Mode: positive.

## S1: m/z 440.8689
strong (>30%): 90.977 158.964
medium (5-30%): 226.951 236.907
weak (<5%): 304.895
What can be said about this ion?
Likely inorganic or metal-containing ion. RT 47 s.

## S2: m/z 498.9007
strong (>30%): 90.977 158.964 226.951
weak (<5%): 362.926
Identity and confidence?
Likely salt cluster ion: C7H3O10F6Na6+. RT 43 s.

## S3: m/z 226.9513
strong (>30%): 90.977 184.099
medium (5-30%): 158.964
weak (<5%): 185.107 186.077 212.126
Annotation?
Likely inorganic or metal-containing ion. RT 39 s.

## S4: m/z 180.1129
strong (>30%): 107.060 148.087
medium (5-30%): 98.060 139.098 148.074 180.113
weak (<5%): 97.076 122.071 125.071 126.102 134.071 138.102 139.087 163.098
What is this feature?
Ion C9H14N3O+, likely [M+H]+ of C9H13N3O; structure open. RT 54 s.
Peaks: m/z 180.113 C9H14N3O+ precursor | m/z 148.087 C8H10N3+ (CH4O lost) | m/z 138.102 C7H12N3+ (C2H2O lost) | m/z 107.060 C6H7N2+ (C3H7NO lost) | m/z 98.060 C5H8NO+ (C4H6N2 lost)

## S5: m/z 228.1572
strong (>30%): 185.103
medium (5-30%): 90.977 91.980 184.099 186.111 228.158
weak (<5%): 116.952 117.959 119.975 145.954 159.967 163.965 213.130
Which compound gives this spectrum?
Composition C15H19N2+; not identified further. The selected precursor is its M+1 isotope peak. RT 43 s.

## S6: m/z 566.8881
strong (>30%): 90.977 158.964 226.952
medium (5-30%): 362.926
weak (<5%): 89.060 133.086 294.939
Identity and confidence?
Likely inorganic or metal-containing ion. RT 44 s.

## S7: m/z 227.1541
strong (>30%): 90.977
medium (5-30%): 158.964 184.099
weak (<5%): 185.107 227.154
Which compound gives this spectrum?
Composition C15H19N2+; not identified further. Much of the strong signal is not assigned to this ion. RT 47 s.

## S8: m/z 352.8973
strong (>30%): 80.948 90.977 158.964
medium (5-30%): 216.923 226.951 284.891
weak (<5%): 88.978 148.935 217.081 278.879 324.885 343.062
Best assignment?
Likely inorganic or metal-containing ion. RT 49 s.

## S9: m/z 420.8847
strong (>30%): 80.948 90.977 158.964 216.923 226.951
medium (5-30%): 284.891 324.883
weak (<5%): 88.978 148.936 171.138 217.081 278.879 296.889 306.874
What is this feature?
Likely inorganic or metal-containing ion. RT 48 s.

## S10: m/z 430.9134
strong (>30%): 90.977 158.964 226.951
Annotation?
Likely inorganic or metal-containing ion. RT 43 s.

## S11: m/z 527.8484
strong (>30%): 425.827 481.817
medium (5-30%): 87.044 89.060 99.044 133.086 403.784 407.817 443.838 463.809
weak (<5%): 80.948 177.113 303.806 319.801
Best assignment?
By mass alone: 89.060 C4H9O2+, 87.044 C4H7O2+. RT 41 s.

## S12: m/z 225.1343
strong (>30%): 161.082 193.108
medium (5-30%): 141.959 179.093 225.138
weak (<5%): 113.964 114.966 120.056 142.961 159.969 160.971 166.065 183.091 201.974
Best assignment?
[M+H]+ of C10H16N4O2; best candidate, uncertain: COC(CNc1c(C#N)c(C)nn1C)OC. RT 48 s.
Peaks: m/z 193.108 C9H13N4O+ (CH4O lost) | m/z 179.093 C8H11N4O+ (C2H6O lost) | m/z 161.082 C8H9N4+ (C2H8O2 lost)
Structure candidates for C10H16N4O2 [M+H]+, most likely first: COC(CNc1c(C#N)c(C)nn1C)OC, p=0.56 | not listed, p=0.44

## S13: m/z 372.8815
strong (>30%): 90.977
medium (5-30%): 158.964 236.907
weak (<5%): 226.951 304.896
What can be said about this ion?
Likely inorganic or metal-containing ion. RT 47 s.

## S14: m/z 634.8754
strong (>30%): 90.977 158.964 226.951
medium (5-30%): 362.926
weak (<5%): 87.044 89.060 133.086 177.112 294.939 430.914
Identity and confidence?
Likely inorganic or metal-containing ion. RT 44 s.

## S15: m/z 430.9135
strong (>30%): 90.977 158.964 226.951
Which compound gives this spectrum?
Likely inorganic or metal-containing ion. RT 49 s.

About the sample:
Instrument: Q Exactive
Run type: blank
Project: DOM Inter-Lab LC-MS/MS study - SIO DOM sample
